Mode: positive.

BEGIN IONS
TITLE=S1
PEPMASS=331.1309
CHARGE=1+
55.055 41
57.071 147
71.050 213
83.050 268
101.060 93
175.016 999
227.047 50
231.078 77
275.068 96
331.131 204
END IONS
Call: By mass alone: 101.060 C5H9O2+, 83.050 C5H7O+. Formula candidates: C15H24O6P+ (75% of fragment height); C20H20NaO3+ (75% of fragment height). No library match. Retention time: 10.8 min.

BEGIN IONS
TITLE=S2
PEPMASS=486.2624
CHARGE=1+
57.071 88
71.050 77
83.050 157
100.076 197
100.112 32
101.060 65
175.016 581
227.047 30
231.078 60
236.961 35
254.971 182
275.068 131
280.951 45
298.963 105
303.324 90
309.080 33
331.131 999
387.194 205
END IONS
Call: Formula candidates: C24H41NO7P+ (68% of fragment height). Top candidate: [M+H]+ of C24H40NO7P. Assuming C24H41NO7P+: assigned ions: 387.194 C19H32O6P+, 331.131 C15H24O6P+, 275.068 C11H16O6P+, 175.016 C6H8O4P+, 101.060 C5H9O2+, 100.076 C5H10NO+, 83.050 C5H7O+, 71.050 C4H7O+, 57.071 C4H9+. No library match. Retention time: 10.8 min.

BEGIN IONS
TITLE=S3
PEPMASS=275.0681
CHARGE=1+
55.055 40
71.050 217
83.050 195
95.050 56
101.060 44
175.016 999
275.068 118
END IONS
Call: Ion formula probably C11H16O6P+. (p = 0.65). Retention time: 10.8 min.
Possible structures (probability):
- O=P1(Oc2ccccc2)OCC(CO)(CO)CO1 as [M+H]+ (in silico) (14%)
- O=P(O)(OCC(CO)(CO)CO)Oc1ccccc1 as [M+H-H2O]+ (4%)
- other (82%)
Assigned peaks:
- 275.068 = C11H16O6P+ precursor
- 175.016 = C6H8O4P+
- 101.060 = C5H9O2+
- 95.050 = C6H7O+
- 83.050 = C5H7O+
- 71.050 = C4H7O+
- 55.055 = C4H7+

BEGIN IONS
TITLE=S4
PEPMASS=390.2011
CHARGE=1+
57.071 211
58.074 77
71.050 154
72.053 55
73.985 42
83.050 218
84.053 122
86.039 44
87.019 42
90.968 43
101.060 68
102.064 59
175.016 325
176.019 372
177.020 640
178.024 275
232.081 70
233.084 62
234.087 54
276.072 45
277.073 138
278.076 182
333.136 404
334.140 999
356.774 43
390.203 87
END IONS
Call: Mass differences fit C4H8 to 334.140. By mass alone: 101.060 C5H9O2+, 83.050 C5H7O+, 71.050 C4H7O+. No formula scored well. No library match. Retention time: 10.8 min.

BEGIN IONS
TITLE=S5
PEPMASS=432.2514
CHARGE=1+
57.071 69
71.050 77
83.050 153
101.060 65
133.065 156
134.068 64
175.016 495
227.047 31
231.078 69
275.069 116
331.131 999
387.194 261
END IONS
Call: Mass differences fit C2H7N to 387.194. By mass alone: 101.060 C5H9O2+, 71.050 C4H7O+. Formula candidates: C21H39NO6P+ (71% of fragment height). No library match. Retention time: 10.9 min.

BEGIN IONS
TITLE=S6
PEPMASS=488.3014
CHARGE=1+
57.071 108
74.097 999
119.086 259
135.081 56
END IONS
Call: Formula candidates: C28H42NO6+ (81% of fragment height). Assuming C28H42NO6+: fragment formulas: 135.081 C9H11O+, 119.086 C9H11+, 74.097 C4H12N+, 57.071 C4H9+. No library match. Retention time: 10.9 min.

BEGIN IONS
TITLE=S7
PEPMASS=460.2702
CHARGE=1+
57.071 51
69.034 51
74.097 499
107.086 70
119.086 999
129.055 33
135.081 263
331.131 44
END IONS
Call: By mass alone: 135.081 C9H11O+, 119.086 C9H11+, 107.086 C8H11+. No formula scored well. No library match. Retention time: 11.0 min.

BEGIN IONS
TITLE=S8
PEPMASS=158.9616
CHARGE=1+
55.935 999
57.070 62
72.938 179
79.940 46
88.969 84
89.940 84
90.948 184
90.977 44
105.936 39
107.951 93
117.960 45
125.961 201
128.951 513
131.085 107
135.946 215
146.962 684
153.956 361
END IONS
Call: Reads as inorganic or metal-containing ion. (p = 0.80). Retention time: 11.0 min.

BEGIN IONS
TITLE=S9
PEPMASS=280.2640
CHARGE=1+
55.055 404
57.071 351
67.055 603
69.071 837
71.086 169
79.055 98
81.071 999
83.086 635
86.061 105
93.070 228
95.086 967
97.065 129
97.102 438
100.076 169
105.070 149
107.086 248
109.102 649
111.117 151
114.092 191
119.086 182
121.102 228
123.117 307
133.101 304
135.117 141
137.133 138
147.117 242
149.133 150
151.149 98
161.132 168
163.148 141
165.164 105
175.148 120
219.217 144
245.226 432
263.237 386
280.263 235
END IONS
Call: Composition C18H34NO+; not identified further. Class: Fatty Acyls. (p = 1.00). Retention time: 11.3 min.
Assigned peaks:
- 280.263 = C18H34NO+ precursor
- 263.237 = C18H31O+
- 165.164 = C12H21+
- 163.148 = C12H19+
- 151.149 = C11H19+
- 149.133 = C11H17+
- 147.117 = C11H15+
- 137.133 = C10H17+
- 135.117 = C10H15+
- 133.101 = C10H13+
- 123.117 = C9H15+
- 121.102 = C9H13+
- 119.086 = C9H11+
- 114.092 = C6H12NO+
- 111.117 = C8H15+
- 109.102 = C8H13+
- 107.086 = C8H11+
- 105.070 = C8H9+
- 100.076 = C5H10NO+
- 97.102 = C7H13+
- 97.065 = C6H9O+
- 95.086 = C7H11+
- 93.070 = C7H9+
- 86.061 = C4H8NO+
- 83.086 = C6H11+
- 81.071 = C6H9+
- 79.055 = C6H7+
- 71.086 = C5H11+
- 69.071 = C5H9+
- 67.055 = C5H7+
- 57.071 = C4H9+
- 55.055 = C4H7+

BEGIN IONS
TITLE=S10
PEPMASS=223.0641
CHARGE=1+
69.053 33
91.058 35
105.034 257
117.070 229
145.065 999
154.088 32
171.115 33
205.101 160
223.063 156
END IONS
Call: By mass alone: 145.065 C10H9O+, 117.070 C9H9+. No formula scored well. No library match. Retention time: 11.3 min.

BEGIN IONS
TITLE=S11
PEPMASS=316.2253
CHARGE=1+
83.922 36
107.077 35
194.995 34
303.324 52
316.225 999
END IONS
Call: Composition C18H31NNaO2+; not identified further. This ion alone may not settle the call. Retention time: 11.3 min.

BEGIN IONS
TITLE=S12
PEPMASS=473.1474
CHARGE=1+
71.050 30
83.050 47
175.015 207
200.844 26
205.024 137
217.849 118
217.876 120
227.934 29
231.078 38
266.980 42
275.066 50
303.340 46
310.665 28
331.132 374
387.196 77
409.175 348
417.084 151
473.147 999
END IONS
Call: By mass alone: 83.050 C5H7O+, 71.050 C4H7O+. No formula scored well. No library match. Retention time: 11.4 min.

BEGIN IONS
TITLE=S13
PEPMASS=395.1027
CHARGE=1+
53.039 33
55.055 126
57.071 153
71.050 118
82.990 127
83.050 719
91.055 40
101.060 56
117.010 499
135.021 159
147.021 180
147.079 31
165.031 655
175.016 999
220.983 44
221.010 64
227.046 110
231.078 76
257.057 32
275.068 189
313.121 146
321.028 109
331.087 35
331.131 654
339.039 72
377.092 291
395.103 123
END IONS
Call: Mass differences fit H2O to 377.092. By mass alone: 101.060 C5H9O2+, 83.050 C5H7O+, 71.050 C4H7O+. No formula scored well. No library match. Retention time: 11.4 min.

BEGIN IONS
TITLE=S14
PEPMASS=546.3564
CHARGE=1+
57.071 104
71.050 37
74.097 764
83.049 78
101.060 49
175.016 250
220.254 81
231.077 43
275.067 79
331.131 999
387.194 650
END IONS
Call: Formula candidates: C28H53NO7P+ (74% of fragment height). Top candidate: [M+H]+ of C28H52NO7P. Assuming C28H53NO7P+: peaks explained: 387.194 C19H32O6P+, 331.131 C15H24O6P+, 175.016 C6H8O4P+, 101.060 C5H9O2+, 83.049 C5H7O+, 74.097 C4H12N+, 57.071 C4H9+. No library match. Retention time: 11.4 min.

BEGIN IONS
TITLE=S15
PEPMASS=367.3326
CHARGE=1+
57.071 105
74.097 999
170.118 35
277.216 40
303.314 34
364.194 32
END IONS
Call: Ion formula probably C22H43N2O2+. (p = 0.68). Retention time: 11.4 min.
Possible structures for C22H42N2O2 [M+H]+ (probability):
- N',N'-diethyloctadec-9-enediamide, CCN(CC)C(=O)CCCCCCCC=CCCCCCCCC(N)=O (9%)
- other (91%)
Assigned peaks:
- 74.097 = C4H12N+
- 57.071 = C4H9+

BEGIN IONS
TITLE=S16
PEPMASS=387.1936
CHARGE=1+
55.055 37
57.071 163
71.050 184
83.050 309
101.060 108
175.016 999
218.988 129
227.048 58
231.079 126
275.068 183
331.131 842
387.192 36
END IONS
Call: Ion formula probably C21H27N2O5+. (p = 0.75). Retention time: 11.4 min.
Assigned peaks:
- 387.192 = C21H27N2O5+ precursor
- 331.131 = C17H19N2O5+
- 101.060 = C5H9O2+
- 83.050 = C5H7O+
- 71.050 = C4H7O+
- 57.071 = C4H9+

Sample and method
Acquired on: Q Exactive HF
Extract: 80% methanol
Treatment: CutA protein flow injection
Medium: BG11
Run type: medium control
Title: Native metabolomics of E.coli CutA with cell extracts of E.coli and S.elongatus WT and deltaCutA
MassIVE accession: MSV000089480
